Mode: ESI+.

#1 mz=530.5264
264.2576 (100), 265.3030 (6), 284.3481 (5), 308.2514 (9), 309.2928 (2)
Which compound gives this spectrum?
Ion formula probably C36H68NO+. This scan alone may not settle the call. It comes off at 3506 s.

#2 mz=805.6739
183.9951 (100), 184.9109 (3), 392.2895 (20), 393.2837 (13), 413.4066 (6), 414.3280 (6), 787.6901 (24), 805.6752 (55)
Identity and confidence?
Ion formula probably C45H94N2O7P+. This scan alone may not settle the call. It comes off at 3512 s.

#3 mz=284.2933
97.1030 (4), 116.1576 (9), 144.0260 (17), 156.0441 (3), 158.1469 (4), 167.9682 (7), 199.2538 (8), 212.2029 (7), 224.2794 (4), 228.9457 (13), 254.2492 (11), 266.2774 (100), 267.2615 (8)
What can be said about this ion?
Ion formula C18H38NO+; adduct and structure open. It comes off at 3522 s.

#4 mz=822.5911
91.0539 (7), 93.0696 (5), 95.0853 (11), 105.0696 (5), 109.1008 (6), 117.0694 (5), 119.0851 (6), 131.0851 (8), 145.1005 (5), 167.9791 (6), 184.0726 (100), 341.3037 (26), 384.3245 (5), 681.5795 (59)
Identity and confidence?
Ion formula probably C47H85NO8P+. Likely class: Glycerophospholipids. Confidence 0.80. It comes off at 3523 s.
Assigned peaks: 91.0539 = C7H7+; 93.0696 = C7H9+; 95.0853 = C7H11+; 105.0696 = C8H9+; 109.1008 = C8H13+; 117.0694 = C9H9+; 119.0851 = C9H11+; 131.0851 = C10H11+; 145.1005 = C11H13+; 184.0726 = C5H15NO4P+; 341.3037 = C21H41O3+; 384.3245 = C26H42NO+; 681.5795 = C45H77O4+

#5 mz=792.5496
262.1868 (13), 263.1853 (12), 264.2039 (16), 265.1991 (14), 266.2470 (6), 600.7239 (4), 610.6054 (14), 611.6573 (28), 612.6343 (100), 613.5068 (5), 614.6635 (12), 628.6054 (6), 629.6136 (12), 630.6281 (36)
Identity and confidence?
Ion formula probably C45H79NO8P+. Much of the strong signal is not assigned to this ion. It comes off at 3527 s.

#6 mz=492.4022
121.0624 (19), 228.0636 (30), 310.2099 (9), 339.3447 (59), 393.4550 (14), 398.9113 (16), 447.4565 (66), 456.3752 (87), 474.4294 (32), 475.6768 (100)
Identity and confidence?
Ion formula probably C30H54NO4+. This scan alone may not settle the call. It comes off at 3528 s.

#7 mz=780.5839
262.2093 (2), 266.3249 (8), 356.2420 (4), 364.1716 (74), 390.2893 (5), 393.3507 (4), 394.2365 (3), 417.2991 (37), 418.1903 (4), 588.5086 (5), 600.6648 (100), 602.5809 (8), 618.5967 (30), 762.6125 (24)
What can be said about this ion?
Ion formula C45H83NO7P+; adduct and structure open. This scan alone may not settle the call. It comes off at 3530 s.

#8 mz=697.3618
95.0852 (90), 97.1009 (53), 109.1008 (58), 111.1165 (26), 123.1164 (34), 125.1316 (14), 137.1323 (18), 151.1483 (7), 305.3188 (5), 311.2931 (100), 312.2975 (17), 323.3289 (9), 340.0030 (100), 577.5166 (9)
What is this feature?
Low-mass fragments fit 151.1483 C11H19+, 137.1323 C10H17+, 125.1316 C9H17+, 123.1164 C9H15+, 111.1165 C8H15+, 109.1008 C8H13+, 97.1009 C7H13+, 95.0852 C7H11+. It comes off at 3533 s.

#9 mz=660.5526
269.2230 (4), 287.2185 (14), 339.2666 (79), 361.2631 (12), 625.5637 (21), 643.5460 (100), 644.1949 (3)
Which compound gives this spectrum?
Ion formula probably C41H74NO5+. Much of the strong signal is not assigned to this ion. It comes off at 3534 s.

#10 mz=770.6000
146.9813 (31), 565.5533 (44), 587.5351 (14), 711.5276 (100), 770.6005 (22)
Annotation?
Ion C42H86NNaO7P+, likely [M+Na]+ of C42H86NO7P; structure open. Likely class: Glycerophospholipids. Confidence 0.87. It comes off at 3538 s.
Assigned peaks: 146.9813 = C2H5NaO4P+; 565.5533 = C37H73O3+; 587.5351 = C37H72NaO3+; 711.5276 = C39H77NaO7P+; 770.6005 = precursor

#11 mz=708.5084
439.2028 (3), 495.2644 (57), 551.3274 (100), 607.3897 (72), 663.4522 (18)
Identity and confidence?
Formula candidates: C44H71NO4P+, score 0.12. Precursor loses C2H7N to 663.4522. It comes off at 3547 s.

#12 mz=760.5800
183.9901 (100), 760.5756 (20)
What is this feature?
Ion formula probably C42H83NO8P+. This scan alone may not settle the call. Much of the strong signal is not assigned to this ion. It comes off at 3550 s.

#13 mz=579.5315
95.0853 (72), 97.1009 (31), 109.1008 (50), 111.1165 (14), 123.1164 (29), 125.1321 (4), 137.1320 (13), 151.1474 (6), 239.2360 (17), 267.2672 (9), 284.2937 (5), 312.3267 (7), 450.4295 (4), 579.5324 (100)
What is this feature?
Ion formula probably C37H71O4+. It comes off at 3551 s.
Assigned peaks: 95.0853 = C7H11+; 97.1009 = C7H13+; 109.1008 = C8H13+; 111.1165 = C8H15+; 123.1164 = C9H15+; 125.1321 = C9H17+; 137.1320 = C10H17+; 151.1474 = C11H19+; 239.2360 = C16H31O+; 267.2672 = C18H35O+; 579.5324 = precursor

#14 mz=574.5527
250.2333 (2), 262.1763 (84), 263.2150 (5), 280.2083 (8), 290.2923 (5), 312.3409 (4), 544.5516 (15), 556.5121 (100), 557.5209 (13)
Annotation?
Ion formula probably C38H72NO2+. Much of the strong signal is not assigned to this ion. It comes off at 3553 s.

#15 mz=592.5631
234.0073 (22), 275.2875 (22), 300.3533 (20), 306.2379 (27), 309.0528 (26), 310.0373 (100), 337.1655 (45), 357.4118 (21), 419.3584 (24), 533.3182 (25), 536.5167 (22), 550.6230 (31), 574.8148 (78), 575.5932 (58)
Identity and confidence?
Ion formula probably C38H74NO3+. This scan alone may not settle the call. It comes off at 3556 s.

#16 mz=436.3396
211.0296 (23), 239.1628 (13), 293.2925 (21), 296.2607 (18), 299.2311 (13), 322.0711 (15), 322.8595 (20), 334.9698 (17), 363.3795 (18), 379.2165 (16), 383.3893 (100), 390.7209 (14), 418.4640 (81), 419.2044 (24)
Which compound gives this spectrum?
Ion formula probably C26H46NO4+. It comes off at 3559 s.

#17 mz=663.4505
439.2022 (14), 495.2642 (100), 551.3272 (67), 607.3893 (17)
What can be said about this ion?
[M+H]+ of C42H63O4P, probably Tris(2,4-di-tert-butylphenyl)phosphate, CC(C)(C)c1ccc(OP(=O)(Oc2ccc(C(C)(C)C)cc2C(C)(C)C)Oc2ccc(C(C)(C)C)cc2C(C)(C)C)c(C(C)(C)C)c1. Likely class: Organic phosphoric acids and derivatives. Confidence 0.80. It comes off at 3560 s.
Assigned peaks: 439.2022 = C26H32O4P+; 495.2642 = C30H40O4P+; 551.3272 = C34H48O4P+; 607.3893 = C38H56O4P+
Structure candidates for C42H63O4P [M+H]+, most likely first: Tris(2,4-di-tert-butylphenyl)phosphate, CC(C)(C)c1ccc(OP(=O)(Oc2ccc(C(C)(C)C)cc2C(C)(C)C)Oc2ccc(C(C)(C)C)cc2C(C)(C)C)c(C(C)(C)C)c1 0.80; tris(3,5-ditert-butylphenyl) phosphate, CC(C)(C)c1cc(OP(=O)(Oc2cc(C(C)(C)C)cc(C(C)(C)C)c2)Oc2cc(C(C)(C)C)cc(C(C)(C)C)c2)cc(C(C)(C)C)c1 0.04; something else 0.16

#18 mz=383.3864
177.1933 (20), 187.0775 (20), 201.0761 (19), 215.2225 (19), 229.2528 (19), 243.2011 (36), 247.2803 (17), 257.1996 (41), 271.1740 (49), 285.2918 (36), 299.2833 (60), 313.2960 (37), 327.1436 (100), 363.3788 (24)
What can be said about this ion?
Ion formula probably C25H51O2+. This scan alone may not settle the call. Much of the strong signal is not assigned to this ion. It comes off at 3561 s.

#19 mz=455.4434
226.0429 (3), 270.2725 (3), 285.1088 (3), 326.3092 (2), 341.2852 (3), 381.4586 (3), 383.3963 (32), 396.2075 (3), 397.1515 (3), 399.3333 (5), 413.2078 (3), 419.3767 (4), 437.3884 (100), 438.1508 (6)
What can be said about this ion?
Ion formula probably C29H59O3+. This scan alone may not settle the call. Much of the strong signal is not assigned to this ion. It comes off at 3562 s.

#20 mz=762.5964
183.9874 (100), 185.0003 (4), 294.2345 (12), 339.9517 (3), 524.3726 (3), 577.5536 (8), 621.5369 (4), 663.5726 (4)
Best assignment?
Ion formula probably C42H85NO8P+. This scan alone may not settle the call. It comes off at 3563 s.

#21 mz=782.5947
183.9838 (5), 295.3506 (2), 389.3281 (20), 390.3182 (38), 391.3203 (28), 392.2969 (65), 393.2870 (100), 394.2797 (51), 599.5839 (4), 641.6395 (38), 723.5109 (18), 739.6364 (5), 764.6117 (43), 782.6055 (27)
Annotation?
Ion formula probably C45H83NO7P+. What was isolated is the M+2 isotope of that ion. It comes off at 3566 s.

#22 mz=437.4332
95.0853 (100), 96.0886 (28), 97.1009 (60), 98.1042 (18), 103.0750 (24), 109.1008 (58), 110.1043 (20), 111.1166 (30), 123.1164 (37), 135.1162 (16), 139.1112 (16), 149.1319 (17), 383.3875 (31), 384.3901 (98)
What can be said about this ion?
Low-mass fragments fit 149.1319 C11H17+, 139.1112 C9H15O+, 135.1162 C10H15+, 123.1164 C9H15+, 111.1166 C8H15+, 109.1008 C8H13+, 103.0750 C5H11O2+, 97.1009 C7H13+, 95.0853 C7H11+. It comes off at 3567 s.

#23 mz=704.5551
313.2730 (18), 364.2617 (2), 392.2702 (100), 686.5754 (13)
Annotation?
Ion formula C39H79NO7P+; adduct and structure open. This scan alone may not settle the call. It comes off at 3569 s.

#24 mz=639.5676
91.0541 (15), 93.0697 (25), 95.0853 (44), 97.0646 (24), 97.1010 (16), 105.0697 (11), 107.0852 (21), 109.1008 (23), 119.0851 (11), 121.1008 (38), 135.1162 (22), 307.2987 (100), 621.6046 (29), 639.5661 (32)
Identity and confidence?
Ion formula probably C43H75O3+. It comes off at 3571 s.
Assigned peaks: 91.0541 = C7H7+; 93.0697 = C7H9+; 95.0853 = C7H11+; 97.0646 = C6H9O+; 97.1010 = C7H13+; 105.0697 = C8H9+; 107.0852 = C8H11+; 109.1008 = C8H13+; 119.0851 = C9H11+; 121.1008 = C9H13+; 135.1162 = C10H15+; 307.2987 = C21H39O+; 639.5661 = precursor

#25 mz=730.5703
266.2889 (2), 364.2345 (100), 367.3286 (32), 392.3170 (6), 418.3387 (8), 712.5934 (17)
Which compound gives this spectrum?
Ion formula probably C41H81NO7P+. This scan alone may not settle the call. It comes off at 3576 s.

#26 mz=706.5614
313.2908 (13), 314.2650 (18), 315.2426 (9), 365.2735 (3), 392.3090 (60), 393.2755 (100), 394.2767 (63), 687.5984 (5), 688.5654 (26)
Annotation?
Ion formula probably C39H79NO7P+. What was isolated is the M+2 isotope of that ion. It comes off at 3577 s.

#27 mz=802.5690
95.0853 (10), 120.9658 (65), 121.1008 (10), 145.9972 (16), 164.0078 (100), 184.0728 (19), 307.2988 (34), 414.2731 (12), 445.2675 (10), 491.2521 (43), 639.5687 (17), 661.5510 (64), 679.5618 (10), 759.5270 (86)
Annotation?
Ion formula probably C45H82NNaO7P+. Likely class: Glycerophospholipids. Confidence 0.88. It comes off at 3580 s.
Assigned peaks: 95.0853 = C7H11+; 121.1008 = C9H13+; 145.9972 = C2H6NNaO3P+; 164.0078 = C2H8NNaO4P+; 307.2988 = C21H39O+; 414.2731 = C20H42NNaO4P+; 445.2675 = C21H43NaO6P+; 491.2521 = C25H41NaO6P+; 661.5510 = C43H74NaO3+; 759.5270 = C43H77NaO7P+

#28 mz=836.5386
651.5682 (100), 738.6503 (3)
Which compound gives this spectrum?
Ion formula C46H79NO10P+; adduct and structure open. Likely class: Glycerophospholipids. This scan alone may not settle the call. Confidence 0.98. It comes off at 3581 s.
Assigned peaks: 651.5682 = C44H75O3+

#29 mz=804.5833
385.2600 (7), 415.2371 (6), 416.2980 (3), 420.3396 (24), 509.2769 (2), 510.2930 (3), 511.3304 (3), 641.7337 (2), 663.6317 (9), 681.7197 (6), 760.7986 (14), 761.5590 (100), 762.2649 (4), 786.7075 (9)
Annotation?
Ion formula probably C47H83NO7P+. This scan alone may not settle the call. Much of the strong signal is not assigned to this ion. It comes off at 3582 s.

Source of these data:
Species: Mus musculus
Mass spectrometer: LTQ Orbitrap Velos
Treatment: West Nile virus E218A mutant
Time: 1 days
Method: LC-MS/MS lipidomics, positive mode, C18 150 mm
Material: brain cortex
Strain: C57BL/6J
Extract: MPLEx chloroform/methanol, lipid phase
Project: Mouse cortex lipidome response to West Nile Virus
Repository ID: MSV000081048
